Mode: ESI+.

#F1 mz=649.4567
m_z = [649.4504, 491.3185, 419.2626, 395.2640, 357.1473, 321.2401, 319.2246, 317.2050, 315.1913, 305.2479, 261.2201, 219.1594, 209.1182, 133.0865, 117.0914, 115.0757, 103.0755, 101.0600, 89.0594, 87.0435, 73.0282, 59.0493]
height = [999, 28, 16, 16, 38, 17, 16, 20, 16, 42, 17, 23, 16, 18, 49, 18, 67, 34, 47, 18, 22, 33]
ann = ["C32H66NaO11+ (precursor)", "C23H48NaO9+", "C19H40NaO8+", "C19H39O8+", "", "", "", "", "", "C20H33O2+", "", "C11H23O4+", "C12H17O3+", "C6H13O3+", "C6H13O2+", "C6H11O2+", "C5H11O2+", "C5H9O2+", "C4H9O2+", "C4H7O2+", "C3H5O2+", "C3H7O+"]
Call: Tentatively CCCCCCCCCCCCOCCOCCOCCOCCOCCOCCOCCOCCOCCOCCO or a related isomer (C32H66O11, [M+Na]+). Another ion of the same compound would help confirm this. Eluted at 2615 s.

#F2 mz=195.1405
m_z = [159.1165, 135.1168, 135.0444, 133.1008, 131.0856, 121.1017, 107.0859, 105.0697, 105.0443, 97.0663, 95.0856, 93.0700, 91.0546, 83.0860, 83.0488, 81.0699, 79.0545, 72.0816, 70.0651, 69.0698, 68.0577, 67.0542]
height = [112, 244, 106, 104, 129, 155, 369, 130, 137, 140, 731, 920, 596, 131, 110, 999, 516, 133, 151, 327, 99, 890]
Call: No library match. Formula: undetermined. Precursor loses 2 H2O to 159.1165, C2H4O2 to 135.1168. Eluted at 2605 s.

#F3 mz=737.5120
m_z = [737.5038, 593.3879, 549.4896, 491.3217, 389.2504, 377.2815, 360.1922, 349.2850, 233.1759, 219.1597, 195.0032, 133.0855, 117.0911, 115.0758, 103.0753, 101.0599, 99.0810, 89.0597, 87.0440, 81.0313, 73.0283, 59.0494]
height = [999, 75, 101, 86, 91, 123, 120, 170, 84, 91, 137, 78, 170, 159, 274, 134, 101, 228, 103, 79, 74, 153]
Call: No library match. Formula: undetermined. Small ions: 117.0911 C6H13O2+, 115.0758 C6H11O2+, 103.0753 C5H11O2+, 101.0599 C5H9O2+, 99.0810 C6H11O+, 89.0597 C4H9O2+, 87.0440 C4H7O2+, 73.0283 C3H5O2+, 59.0494 C3H7O+. Eluted at 2591 s.

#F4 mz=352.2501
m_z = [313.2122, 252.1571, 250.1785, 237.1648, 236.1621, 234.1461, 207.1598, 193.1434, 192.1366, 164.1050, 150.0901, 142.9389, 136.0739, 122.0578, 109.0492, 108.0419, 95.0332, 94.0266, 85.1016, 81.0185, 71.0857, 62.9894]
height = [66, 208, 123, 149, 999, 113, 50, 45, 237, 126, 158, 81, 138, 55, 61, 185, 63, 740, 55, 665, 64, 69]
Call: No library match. Formula: undetermined. Small ions: 109.0492 C3H9O4+, 85.1016 C6H13+, 71.0857 C5H11+. Eluted at 2600 s.

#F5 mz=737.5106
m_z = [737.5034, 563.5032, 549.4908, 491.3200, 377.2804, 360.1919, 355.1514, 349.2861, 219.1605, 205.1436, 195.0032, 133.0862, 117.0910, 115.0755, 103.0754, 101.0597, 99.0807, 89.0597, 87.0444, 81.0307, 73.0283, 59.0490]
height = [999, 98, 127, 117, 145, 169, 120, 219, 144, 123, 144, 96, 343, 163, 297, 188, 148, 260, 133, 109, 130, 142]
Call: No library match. Formula: undetermined. Small ions: 133.0862 C6H13O3+, 117.0910 C6H13O2+, 115.0755 C6H11O2+, 103.0754 C5H11O2+, 101.0597 C5H9O2+, 99.0807 C6H11O+, 89.0597 C4H9O2+, 87.0444 C4H7O2+, 73.0283 C3H5O2+, 59.0490 C3H7O+. Eluted at 2589 s.

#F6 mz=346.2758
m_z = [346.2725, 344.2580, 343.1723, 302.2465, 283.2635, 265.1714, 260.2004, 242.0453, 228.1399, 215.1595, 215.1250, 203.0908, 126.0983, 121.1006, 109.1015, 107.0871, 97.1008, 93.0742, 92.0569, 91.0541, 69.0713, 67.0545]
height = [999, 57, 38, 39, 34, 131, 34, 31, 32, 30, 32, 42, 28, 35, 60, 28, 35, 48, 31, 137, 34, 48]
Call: The ion is C20H37NNaO2+. Another ion of the same compound would help confirm this. Eluted at 2618 s.

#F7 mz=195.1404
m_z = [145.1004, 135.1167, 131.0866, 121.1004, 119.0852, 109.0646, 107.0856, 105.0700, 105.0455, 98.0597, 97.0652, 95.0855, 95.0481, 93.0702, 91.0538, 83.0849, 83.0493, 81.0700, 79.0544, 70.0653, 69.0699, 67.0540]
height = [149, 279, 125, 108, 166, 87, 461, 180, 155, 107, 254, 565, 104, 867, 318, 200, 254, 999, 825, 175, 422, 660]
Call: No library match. Formula: undetermined. Precursor loses C2H4O2 to 135.1167. Eluted at 2606 s.

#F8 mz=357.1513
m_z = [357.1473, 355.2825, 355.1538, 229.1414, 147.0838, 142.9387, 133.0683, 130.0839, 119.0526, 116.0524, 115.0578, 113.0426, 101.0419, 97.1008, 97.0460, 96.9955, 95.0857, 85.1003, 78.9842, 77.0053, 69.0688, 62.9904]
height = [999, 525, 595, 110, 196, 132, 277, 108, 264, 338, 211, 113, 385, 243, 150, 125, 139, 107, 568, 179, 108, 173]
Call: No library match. Formula: undetermined. Small ions: 97.1008 C7H13+, 95.0857 C7H11+. Eluted at 2594 s.

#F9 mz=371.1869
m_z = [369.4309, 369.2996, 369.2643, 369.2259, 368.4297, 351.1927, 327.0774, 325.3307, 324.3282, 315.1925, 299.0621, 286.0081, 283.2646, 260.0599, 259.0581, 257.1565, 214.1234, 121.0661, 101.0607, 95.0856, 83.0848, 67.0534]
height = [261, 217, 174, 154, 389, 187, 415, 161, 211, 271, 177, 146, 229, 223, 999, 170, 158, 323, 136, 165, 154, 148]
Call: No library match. Formula: undetermined. Small ions: 95.0856 C7H11+. Eluted at 2616 s.

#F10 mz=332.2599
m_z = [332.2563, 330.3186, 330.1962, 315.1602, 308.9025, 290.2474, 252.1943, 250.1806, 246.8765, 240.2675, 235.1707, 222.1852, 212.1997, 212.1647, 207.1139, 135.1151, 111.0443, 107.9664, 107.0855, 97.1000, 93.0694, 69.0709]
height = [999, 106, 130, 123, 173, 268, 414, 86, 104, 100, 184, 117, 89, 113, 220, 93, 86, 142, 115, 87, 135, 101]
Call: The ion is C19H35NNaO2+. Another ion of the same compound would help confirm this. Eluted at 2620 s.

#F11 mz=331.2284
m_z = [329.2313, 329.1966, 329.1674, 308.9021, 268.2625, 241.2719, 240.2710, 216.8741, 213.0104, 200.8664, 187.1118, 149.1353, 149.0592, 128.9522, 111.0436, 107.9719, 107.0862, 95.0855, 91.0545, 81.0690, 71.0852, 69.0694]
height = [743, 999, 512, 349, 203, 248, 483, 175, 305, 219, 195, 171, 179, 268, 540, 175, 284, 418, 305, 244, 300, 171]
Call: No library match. Formula: undetermined. Small ions: 107.0862 C8H11+, 95.0855 C7H11+, 91.0545 C7H7+, 71.0852 C5H11+, 69.0694 C5H9+. Eluted at 2584 s.

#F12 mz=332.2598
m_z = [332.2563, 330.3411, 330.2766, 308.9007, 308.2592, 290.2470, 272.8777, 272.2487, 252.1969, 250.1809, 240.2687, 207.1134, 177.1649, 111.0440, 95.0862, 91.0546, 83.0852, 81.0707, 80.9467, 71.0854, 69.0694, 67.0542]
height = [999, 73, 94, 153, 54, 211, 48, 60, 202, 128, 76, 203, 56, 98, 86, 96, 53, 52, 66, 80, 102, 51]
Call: The ion is C19H35NNaO2+. Another ion of the same compound would help confirm this. Eluted at 2622 s.

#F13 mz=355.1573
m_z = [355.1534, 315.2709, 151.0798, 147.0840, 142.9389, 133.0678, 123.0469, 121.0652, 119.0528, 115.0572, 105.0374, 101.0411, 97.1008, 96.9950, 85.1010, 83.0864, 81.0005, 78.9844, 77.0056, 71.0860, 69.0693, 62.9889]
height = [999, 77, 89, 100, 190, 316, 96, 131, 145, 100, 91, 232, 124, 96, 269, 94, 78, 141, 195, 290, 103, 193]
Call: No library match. Formula: undetermined. Small ions: 121.0652 C8H9O+, 97.1008 C7H13+, 85.1010 C6H13+, 71.0860 C5H11+. Eluted at 2583 s.

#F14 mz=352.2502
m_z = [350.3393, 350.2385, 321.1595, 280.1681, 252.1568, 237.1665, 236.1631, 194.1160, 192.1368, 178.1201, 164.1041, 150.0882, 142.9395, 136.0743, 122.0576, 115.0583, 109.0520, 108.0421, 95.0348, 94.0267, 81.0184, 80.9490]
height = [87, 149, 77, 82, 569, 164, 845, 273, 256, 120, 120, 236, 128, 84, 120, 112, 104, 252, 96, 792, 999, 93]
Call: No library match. Formula: undetermined. Small ions: 95.0348 C3H3N4+. Eluted at 2598 s.

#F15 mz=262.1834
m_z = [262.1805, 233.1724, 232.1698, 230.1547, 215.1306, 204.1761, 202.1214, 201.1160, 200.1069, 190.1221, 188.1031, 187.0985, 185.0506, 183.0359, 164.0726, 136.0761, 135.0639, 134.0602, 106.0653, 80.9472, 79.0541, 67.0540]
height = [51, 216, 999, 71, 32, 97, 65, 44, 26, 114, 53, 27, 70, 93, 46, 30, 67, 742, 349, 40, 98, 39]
ann = ["C16H24NO2+ (precursor)", "", "C15H22NO+", "C15H20NO+", "", "", "", "", "", "C12H16NO+", "", "", "", "", "", "", "", "C8H8NO+", "C7H8N+", "", "C6H7+", ""]
Call: Best ion formula, uncertain: C16H24NO2+. Eluted at 2582 s.

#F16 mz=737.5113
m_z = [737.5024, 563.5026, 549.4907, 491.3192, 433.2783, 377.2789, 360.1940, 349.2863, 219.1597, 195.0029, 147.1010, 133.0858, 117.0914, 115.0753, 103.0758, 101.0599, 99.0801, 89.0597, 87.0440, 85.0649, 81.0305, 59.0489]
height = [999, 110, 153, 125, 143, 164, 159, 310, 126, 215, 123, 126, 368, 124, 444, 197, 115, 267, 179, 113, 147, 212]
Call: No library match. Formula: undetermined. Small ions: 133.0858 C6H13O3+, 117.0914 C6H13O2+, 115.0753 C6H11O2+, 103.0758 C5H11O2+, 101.0599 C5H9O2+, 89.0597 C4H9O2+, 87.0440 C4H7O2+, 85.0649 C5H9O+, 59.0489 C3H7O+. Eluted at 2588 s.

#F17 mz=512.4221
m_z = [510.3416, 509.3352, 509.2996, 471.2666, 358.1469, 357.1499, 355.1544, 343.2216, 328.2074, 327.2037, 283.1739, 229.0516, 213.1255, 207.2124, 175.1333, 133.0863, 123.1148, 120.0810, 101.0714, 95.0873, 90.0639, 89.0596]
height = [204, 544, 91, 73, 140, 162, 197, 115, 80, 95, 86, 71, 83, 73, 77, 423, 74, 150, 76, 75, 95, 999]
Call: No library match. Formula: undetermined. Small ions: 133.0863 C6H13O3+, 120.0810 C8H10N+, 101.0714 C4H9N2O+, 89.0596 C4H9O2+. Eluted at 2590 s.

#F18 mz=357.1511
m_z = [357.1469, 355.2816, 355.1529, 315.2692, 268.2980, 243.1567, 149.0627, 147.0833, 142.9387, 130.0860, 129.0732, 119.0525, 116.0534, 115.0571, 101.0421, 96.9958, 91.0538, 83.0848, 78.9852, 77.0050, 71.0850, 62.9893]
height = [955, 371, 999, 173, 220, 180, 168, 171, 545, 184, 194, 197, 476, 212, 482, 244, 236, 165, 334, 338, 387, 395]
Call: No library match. Formula: undetermined. Small ions: 91.0538 C7H7+, 71.0850 C5H11+. Eluted at 2591 s.

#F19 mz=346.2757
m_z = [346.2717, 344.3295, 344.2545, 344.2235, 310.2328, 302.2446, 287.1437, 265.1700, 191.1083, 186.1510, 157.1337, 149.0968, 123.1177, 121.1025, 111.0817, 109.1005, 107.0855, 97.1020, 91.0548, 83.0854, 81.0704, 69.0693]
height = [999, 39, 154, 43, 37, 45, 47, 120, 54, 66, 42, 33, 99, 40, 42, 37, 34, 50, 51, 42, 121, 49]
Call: The ion is C20H37NNaO2+. Another ion of the same compound would help confirm this. Eluted at 2617 s.

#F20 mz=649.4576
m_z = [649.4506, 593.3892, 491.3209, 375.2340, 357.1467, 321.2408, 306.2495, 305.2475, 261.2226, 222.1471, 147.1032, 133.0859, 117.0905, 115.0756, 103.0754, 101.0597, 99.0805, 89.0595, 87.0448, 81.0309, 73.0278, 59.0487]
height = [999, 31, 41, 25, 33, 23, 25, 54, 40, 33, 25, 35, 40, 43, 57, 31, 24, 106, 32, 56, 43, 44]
ann = ["C32H66NaO11+ (precursor)", "C28H58NaO11+", "C23H48NaO9+", "", "", "", "", "C20H33O2+", "C18H29O+", "", "", "C6H13O3+", "C6H13O2+", "C6H11O2+", "C5H11O2+", "C5H9O2+", "C6H11O+", "C4H9O2+", "C4H7O2+", "C3H6NaO+", "C3H5O2+", "C3H7O+"]
Call: Best ion formula, uncertain: C32H66NaO11+. Another ion of the same compound would help confirm this. Eluted at 2614 s.

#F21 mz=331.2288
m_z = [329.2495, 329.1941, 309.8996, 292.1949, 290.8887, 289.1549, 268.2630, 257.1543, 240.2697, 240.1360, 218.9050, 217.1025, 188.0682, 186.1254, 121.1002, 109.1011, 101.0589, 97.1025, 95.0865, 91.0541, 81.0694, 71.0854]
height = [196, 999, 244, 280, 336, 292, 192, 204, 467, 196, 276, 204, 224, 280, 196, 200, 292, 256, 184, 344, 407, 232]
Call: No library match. Formula: undetermined. Small ions: 109.1011 C8H13+, 91.0541 C7H7+, 81.0694 C6H9+, 71.0854 C5H11+. Eluted at 2583 s.

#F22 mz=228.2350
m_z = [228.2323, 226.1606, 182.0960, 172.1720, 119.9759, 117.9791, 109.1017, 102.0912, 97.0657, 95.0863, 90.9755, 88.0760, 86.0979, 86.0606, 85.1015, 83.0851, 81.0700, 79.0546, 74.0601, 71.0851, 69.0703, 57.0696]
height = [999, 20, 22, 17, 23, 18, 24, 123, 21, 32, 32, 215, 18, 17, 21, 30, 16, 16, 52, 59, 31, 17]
ann = ["C14H30NO+ (precursor)", "", "", "", "", "", "C8H13+", "C5H12NO+", "C6H9O+", "C7H11+", "", "C4H10NO+", "", "C4H8NO+", "C6H13+", "C6H11+", "C6H9+", "C6H7+", "C3H8NO+", "C5H11+", "C5H9+", "C4H9+"]
Call: [M+H]+ of C14H29NO; probably Tetradecanamide, CCCCCCCCCCCCCC(N)=O or a near isomer. Likely class: Fatty Acyls. Eluted at 2622 s.
Chance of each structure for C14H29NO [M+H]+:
0.86 Tetradecanamide, CCCCCCCCCCCCCC(N)=O
0.14 other

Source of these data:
Acquired on: maXis
Study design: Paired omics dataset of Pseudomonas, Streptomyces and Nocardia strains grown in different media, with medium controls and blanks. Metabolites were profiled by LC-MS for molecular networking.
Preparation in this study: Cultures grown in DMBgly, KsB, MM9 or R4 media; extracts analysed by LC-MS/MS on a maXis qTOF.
Run type: medium control
Medium: MM9
Study: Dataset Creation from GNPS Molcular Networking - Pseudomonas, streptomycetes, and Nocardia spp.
Keywords: paired omics, Pseudomonas, Nocardia, Streptomycetes
Accession: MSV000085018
